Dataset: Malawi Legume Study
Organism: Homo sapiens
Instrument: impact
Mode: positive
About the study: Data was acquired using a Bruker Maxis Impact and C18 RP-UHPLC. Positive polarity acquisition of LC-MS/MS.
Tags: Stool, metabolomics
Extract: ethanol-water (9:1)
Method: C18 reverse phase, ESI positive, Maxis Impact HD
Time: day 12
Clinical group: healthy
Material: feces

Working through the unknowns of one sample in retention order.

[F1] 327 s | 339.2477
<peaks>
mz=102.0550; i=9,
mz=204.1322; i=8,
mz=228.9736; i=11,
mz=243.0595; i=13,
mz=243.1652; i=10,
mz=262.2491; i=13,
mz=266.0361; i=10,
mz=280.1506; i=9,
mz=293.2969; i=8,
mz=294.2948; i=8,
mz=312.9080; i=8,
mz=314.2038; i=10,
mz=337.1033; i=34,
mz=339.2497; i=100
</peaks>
Tentative composition C18H36NaO4+. This scan alone may not settle the call.

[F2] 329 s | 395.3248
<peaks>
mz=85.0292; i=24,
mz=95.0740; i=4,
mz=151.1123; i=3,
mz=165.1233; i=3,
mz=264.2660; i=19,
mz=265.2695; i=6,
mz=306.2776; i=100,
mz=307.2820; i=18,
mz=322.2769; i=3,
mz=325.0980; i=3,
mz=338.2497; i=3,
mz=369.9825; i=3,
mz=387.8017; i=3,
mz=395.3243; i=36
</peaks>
Tentative composition C23H43N2O3+.
Fragment ions: 85.0292 C4H5O2+ | 264.2660 C18H34N+ | 306.2776 C20H36NO+ (C3H7NO2 lost) | 395.3243 C23H43N2O3+ precursor
Ranked candidates for C23H42N2O3 [M+H]+: 3-(9-iminoicos-13-enoylamino)propanoic acid, CCCCCCC=CCCCC(=N)CCCCCCCC(=O)NCCC(=O)O (14%) | other (86%)

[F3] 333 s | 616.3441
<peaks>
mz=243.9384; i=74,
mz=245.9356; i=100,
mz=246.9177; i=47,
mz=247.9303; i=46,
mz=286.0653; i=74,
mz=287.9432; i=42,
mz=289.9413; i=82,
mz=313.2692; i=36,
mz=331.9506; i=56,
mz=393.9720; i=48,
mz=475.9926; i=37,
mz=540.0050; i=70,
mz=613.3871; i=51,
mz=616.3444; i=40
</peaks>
Tentative composition C27H55NO12P+. This scan alone may not settle the call. Some main peaks are unassigned, so the spectrum may be mixed.

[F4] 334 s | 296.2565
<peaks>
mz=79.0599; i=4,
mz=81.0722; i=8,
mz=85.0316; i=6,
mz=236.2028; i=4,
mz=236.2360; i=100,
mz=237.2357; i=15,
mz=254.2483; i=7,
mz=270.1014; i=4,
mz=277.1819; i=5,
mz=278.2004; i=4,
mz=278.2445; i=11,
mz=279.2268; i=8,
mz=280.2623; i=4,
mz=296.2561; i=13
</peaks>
C18H34NO2+; most likely C18H33NO2 as [M+H]+. No structure assigned.
Fragment ions: 236.2360 C16H30N+ (C2H4O2 lost) | 254.2483 C16H32NO+ (C2H2O lost) | 278.2445 C18H32NO+ (H2O lost) | 296.2561 C18H34NO2+ precursor

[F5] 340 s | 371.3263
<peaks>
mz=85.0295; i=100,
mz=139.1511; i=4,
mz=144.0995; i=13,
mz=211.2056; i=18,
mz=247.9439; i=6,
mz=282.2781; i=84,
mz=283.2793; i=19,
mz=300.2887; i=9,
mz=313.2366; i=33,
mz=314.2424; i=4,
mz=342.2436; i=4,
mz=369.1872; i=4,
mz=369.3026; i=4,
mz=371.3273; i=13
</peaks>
Tentative composition C21H43N2O3+.
Fragment ions: 85.0295 C4H5O2+ | 144.0995 C7H14NO2+ | 211.2056 C14H27O+ | 282.2781 C18H36NO+ (C3H7NO2 lost) | 300.2887 C18H38NO2+ (C3H5NO lost) | 371.3273 C21H43N2O3+ precursor

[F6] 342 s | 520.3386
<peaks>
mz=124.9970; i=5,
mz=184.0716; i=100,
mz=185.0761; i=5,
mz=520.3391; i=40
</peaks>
Likely the lipid LPC 18:2 (C26H50NO7P, [M+H]+).
Fragment ions: 184.0716 C5H15NO4P+ | 520.3391 C26H51NO7P+ precursor

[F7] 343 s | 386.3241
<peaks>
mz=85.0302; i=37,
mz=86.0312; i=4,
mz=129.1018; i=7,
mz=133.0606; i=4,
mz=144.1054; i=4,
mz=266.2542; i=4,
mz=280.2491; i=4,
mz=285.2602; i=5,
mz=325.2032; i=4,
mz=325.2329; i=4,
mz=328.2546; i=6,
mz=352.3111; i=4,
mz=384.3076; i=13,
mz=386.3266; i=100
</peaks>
Tentative composition C22H44NO4+. This scan alone may not settle the call.

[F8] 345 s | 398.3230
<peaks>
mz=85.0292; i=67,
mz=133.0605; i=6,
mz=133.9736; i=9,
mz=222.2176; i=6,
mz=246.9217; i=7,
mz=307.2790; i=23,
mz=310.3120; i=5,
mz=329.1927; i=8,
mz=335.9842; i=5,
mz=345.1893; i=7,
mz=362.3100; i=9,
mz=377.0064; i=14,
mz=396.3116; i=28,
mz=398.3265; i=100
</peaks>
Tentative composition C23H44NO4+.

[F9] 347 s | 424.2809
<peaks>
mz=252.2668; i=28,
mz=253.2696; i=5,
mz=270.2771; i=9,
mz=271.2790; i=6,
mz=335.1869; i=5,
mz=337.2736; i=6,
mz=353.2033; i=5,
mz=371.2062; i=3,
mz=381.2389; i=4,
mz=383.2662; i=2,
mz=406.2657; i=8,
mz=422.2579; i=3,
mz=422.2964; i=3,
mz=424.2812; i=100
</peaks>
Tentative composition C20H43NO6P+. This scan alone may not settle the call.
Fragment ions: 252.2668 C17H34N+ | 270.2771 C17H36NO+ | 381.2389 C18H38O6P+ (C2H5N lost) | 406.2657 C20H41NO5P+ (H2O lost) | 424.2812 C20H43NO6P+ precursor

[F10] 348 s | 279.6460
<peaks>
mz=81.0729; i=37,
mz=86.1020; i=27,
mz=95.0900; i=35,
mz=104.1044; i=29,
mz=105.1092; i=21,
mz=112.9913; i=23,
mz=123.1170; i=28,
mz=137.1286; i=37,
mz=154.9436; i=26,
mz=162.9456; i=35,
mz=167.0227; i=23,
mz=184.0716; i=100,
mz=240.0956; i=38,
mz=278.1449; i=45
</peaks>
Formula: undetermined. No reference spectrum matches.

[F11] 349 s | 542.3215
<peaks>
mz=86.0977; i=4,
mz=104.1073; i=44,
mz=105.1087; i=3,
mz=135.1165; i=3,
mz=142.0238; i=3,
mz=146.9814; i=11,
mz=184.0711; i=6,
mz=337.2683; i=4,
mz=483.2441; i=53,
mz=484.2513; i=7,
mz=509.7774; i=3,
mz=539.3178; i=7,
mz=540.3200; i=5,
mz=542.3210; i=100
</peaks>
C26H50NNaO7P+; most likely C26H50NO7P as [M+Na]+. No structure assigned.
Fragment ions: 86.0977 C5H12N+ | 104.1073 C5H14NO+ | 135.1165 C10H15+ | 146.9814 C2H5NaO4P+ | 483.2441 C23H41NaO7P+ (C3H9N lost) | 542.3210 C26H50NNaO7P+ precursor

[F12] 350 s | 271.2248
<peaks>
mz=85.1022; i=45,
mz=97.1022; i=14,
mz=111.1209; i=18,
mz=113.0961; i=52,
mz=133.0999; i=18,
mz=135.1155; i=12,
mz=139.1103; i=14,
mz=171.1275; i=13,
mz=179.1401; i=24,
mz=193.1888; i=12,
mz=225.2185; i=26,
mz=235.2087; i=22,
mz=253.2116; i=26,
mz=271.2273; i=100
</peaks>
The ion is C16H31O3+.

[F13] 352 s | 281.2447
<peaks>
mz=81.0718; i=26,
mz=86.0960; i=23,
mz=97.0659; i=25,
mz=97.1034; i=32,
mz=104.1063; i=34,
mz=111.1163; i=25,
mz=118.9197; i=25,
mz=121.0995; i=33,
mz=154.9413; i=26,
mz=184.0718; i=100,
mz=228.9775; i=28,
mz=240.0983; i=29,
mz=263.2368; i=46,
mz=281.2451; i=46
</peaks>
Precursor loses H2O to 263.2368. Small ions: 111.1163 C8H15+, 104.1063 C5H14NO+. Often a marker: 104.1063 (choline); isomers are possible. Formula: undetermined. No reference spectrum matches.

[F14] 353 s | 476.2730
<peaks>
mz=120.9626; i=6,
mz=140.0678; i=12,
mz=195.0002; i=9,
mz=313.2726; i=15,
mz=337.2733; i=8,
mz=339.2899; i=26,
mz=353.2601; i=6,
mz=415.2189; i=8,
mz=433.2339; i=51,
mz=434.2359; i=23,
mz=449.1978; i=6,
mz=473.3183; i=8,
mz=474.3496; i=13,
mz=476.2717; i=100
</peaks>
Likely the lipid LPE 16:0 (C21H44NO7P, [M+Na]+).
Fragment ions: 140.0678 C5H11NNaO2+ | 313.2726 C19H37O3+ | 339.2899 C19H40NaO3+ | 415.2189 C19H37NaO6P+ (C2H7NO lost) | 433.2339 C19H39NaO7P+ (C2H5N lost)

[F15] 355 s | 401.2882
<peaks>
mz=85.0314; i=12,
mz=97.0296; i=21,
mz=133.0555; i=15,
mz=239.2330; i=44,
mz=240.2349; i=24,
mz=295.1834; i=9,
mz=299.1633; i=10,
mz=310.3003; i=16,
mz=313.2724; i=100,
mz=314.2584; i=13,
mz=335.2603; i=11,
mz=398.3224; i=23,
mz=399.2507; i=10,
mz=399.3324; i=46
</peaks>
Tentative composition C22H41O6+. This scan alone may not settle the call.
